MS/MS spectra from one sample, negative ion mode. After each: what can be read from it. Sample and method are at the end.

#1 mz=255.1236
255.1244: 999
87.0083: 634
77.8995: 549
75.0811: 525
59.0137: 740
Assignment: Ion formula probably C13H19O5-. (p = 0.89) The spectrum may be mixed. RT 10.5 min. CE 30.
Fragment ions: 255.1244 C13H19O5- precursor | 87.0083 C3H3O3- | 75.0811 C4H11O- | 59.0137 C2H3O2-

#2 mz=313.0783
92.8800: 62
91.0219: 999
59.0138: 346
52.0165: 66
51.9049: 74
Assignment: Ranked ion formulas (unconfirmed): C11H21O6S2- (score 0.74, explains 67%). The first would be C11H22O6S2 as [M-H]-. If C11H21O6S2-: main product ions: 91.0219 C3H7OS-, 59.0138 C2H3O2-. The spectrum may be mixed. RT 10.5 min. CE 30.

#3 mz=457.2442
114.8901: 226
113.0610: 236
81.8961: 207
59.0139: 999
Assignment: Ion formula probably C23H37O9-. This scan alone may not settle the call. (p = 0.83) The spectrum may be mixed. RT 10.4 min. CE 30.
Fragment ions: 113.0610 C6H9O2- | 59.0139 C2H3O2-

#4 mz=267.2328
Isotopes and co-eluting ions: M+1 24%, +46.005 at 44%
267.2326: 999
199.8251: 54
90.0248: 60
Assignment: The ion is C17H31O2-. May be an in-source fragment. RT 10.5 min. CE 30.

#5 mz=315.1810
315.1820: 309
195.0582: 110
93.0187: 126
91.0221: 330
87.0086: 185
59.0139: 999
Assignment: The ion is C16H27O6-. This scan alone may not settle the call. (p = 0.96) The spectrum may be mixed. RT 10.5 min. CE 30.
Fragment ions: 315.1820 C16H27O6- precursor | 93.0187 C2H5O4- | 87.0086 C3H3O3- | 59.0139 C2H3O2-

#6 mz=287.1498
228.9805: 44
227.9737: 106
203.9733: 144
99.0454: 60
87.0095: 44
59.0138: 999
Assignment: Ion formula probably C14H23O6-. (p = 0.57) The spectrum may be mixed. RT 10.5 min. CE 30.
Fragment ions: 99.0454 C5H7O2- | 87.0095 C3H3O3- | 59.0138 C2H3O2-

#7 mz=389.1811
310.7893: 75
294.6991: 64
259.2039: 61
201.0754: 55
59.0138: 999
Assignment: Ion formula probably C18H29O9-. (p = 0.85) The spectrum may be mixed. RT 10.5 min. CE 30.
Fragment ions: 59.0138 C2H3O2-

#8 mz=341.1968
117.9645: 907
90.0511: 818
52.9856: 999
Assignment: Ion formula probably C18H29O6-. This scan alone may not settle the call. The spectrum may be mixed. RT 10.4 min. CE 30.

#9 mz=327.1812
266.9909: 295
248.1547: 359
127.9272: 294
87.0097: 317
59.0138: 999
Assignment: Ion formula probably C17H27O6-. (p = 0.77) The spectrum may be mixed. RT 10.5 min. CE 30.
Fragment ions: 87.0097 C3H3O3- | 59.0138 C2H3O2-

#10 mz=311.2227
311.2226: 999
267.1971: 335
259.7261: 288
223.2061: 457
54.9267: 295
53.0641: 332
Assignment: Ion formula probably C18H31O4-. May be an in-source fragment. The spectrum may be mixed. RT 10.5 min. CE 30.

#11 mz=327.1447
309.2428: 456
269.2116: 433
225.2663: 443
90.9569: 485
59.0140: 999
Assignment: Ion formula probably C16H23O7-. This scan alone may not settle the call. The spectrum may be mixed. RT 10.4 min. CE 30.

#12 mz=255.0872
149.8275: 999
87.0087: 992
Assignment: Ion formula probably C12H15O6-. This scan alone may not settle the call. The spectrum may be mixed. RT 10.4 min. CE 30.

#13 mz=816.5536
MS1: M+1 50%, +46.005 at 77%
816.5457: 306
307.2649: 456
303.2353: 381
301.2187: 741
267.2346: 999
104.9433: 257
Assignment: Ion C47H79NO8P-, likely [M-H]- of C47H80NO8P; structure open. RT 10.4 min. CE 30.

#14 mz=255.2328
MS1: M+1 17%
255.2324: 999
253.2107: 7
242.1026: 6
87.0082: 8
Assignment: Ion formula probably C16H31O2-. This scan alone may not settle the call. RT 10.4 min. CE 30.

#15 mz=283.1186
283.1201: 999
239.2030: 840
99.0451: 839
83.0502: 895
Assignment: The ion is C14H19O6-. This scan alone may not settle the call. (p = 0.96) The spectrum may be mixed. RT 10.5 min. CE 30.
Fragment ions: 283.1201 C14H19O6- precursor | 99.0451 C5H7O2- | 83.0502 C5H7O-

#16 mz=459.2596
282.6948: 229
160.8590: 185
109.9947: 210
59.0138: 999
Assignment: Ion formula probably C23H39O9-. This scan alone may not settle the call. (p = 0.75) The spectrum may be mixed. RT 10.4 min. CE 30.
Fragment ions: 59.0138 C2H3O2-

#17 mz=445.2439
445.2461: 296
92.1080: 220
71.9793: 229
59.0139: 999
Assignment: Ion formula probably C22H37O9-. This scan alone may not settle the call. (p = 0.89) The spectrum may be mixed. RT 10.4 min. CE 30.
Fragment ions: 445.2461 C22H37O9- precursor | 59.0139 C2H3O2-

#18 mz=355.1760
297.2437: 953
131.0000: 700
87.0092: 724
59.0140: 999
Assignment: Ion formula probably C18H27O7-. (p = 0.51) The spectrum may be mixed. RT 10.5 min. CE 30.
Fragment ions: 87.0092 C3H3O3- | 59.0140 C2H3O2-

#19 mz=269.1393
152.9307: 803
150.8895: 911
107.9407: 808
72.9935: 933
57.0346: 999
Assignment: Ion formula probably C14H21O5-. This scan alone may not settle the call. The spectrum may be mixed. RT 10.4 min. CE 30.

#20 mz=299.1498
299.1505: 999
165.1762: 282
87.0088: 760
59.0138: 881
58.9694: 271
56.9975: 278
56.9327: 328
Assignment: The ion is C15H23O6-. This scan alone may not settle the call. (p = 0.96) The spectrum may be mixed. RT 10.4 min. CE 30.
Fragment ions: 299.1505 C15H23O6- precursor | 87.0088 C3H3O3- | 59.0138 C2H3O2- | 56.9975 C2HO2-

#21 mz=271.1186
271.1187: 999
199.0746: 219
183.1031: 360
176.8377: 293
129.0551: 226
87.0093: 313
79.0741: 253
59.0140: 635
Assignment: Ion formula probably C13H19O6-. (p = 0.65) The spectrum may be mixed. RT 10.5 min. CE 30.
Fragment ions: 271.1187 C13H19O6- precursor | 183.1031 C10H15O3- | 129.0551 C6H9O3- | 87.0093 C3H3O3- | 59.0140 C2H3O2-

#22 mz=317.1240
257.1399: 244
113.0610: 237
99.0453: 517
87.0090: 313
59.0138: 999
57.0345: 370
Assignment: Ion formula probably C14H21O8-. (p = 0.57) The spectrum may be mixed. RT 10.5 min. CE 30.
Fragment ions: 113.0610 C6H9O2- | 99.0453 C5H7O2- | 87.0090 C3H3O3- | 59.0138 C2H3O2- | 57.0345 C3H5O-

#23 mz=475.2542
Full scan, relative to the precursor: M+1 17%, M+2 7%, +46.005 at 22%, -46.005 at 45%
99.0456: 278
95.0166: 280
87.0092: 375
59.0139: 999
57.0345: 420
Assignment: Ion formula probably C23H39O10-. (p = 0.80). RT 10.4 min. CE 30.
Fragment ions: 99.0456 C5H7O2- | 87.0092 C3H3O3- | 59.0139 C2H3O2- | 57.0345 C3H5O-

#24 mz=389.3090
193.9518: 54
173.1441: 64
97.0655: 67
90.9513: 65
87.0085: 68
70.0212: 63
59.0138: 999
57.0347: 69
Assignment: Ranked ion formulas (unconfirmed): C22H45O3S- (score 0.51, explains 64%). The first would be C22H46O3S as [M-H]-. If C22H45O3S-: fragment formulas: 97.0655 C6H9O-, 87.0085 C3H3O3-, 59.0138 C2H3O2-, 57.0347 C3H5O-. The spectrum may be mixed. RT 10.5 min. CE 30.

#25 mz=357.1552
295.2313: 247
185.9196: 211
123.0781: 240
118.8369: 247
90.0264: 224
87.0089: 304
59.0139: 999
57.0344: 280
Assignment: The ion is C17H25O8-. This scan alone may not settle the call. (p = 0.95) The spectrum may be mixed. RT 10.5 min. CE 30.
Fragment ions: 87.0089 C3H3O3- | 59.0139 C2H3O2- | 57.0344 C3H5O-

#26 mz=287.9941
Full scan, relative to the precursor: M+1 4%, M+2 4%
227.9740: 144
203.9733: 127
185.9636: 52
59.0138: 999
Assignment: Losses from the precursor: C2H4O2 to 227.9740. Ranked ion formulas (unconfirmed): C8H8N3O5P2- (score 0.61, explains 88%); C6H11NO8PS- (score 0.14, explains 80%). The first would be C8H9N3O5P2 as [M-H]-. If C8H8N3O5P2-: assigned ions: 227.9740 C6H4N3O3P2-, 203.9733 C4H4N3O3P2-, 59.0138 C2H3O2-. RT 10.5 min. CE 30.

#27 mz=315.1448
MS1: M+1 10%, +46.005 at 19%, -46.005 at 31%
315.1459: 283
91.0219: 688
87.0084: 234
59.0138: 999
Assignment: The ion is C15H23O7-. This scan alone may not settle the call. (p = 0.93). RT 10.4 min. CE 30.
Fragment ions: 315.1459 C15H23O7- precursor | 87.0084 C3H3O3- | 59.0138 C2H3O2-

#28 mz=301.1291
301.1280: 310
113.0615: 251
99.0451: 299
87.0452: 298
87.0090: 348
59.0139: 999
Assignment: Ion formula probably C14H21O7-. (p = 0.87) The spectrum may be mixed. RT 10.4 min. CE 30.
Fragment ions: 301.1280 C14H21O7- precursor | 113.0615 C6H9O2- | 99.0451 C5H7O2- | 87.0452 C4H7O2- | 87.0090 C3H3O3- | 59.0139 C2H3O2-

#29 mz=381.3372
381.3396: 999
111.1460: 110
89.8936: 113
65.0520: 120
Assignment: Ion formula probably C24H45O3-. This scan alone may not settle the call. The spectrum may be mixed. RT 10.4 min. CE 30.

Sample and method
Organism: Caenorhabditis elegans
Acquired on: Thermo Orbitrap ID-X Tribrid
Sample metadata: time: day 1 adult; medium: NGM plates with OP50, 51 mM NaCl; genotype: wild type; method: negative mode lipidomics, C18; material: whole worms (day 1 adults); chromatography: Reversed phase; Thermo Accucore Vanquish C18+ UHPLC (100 x 2.1mm, 1.5um)
Data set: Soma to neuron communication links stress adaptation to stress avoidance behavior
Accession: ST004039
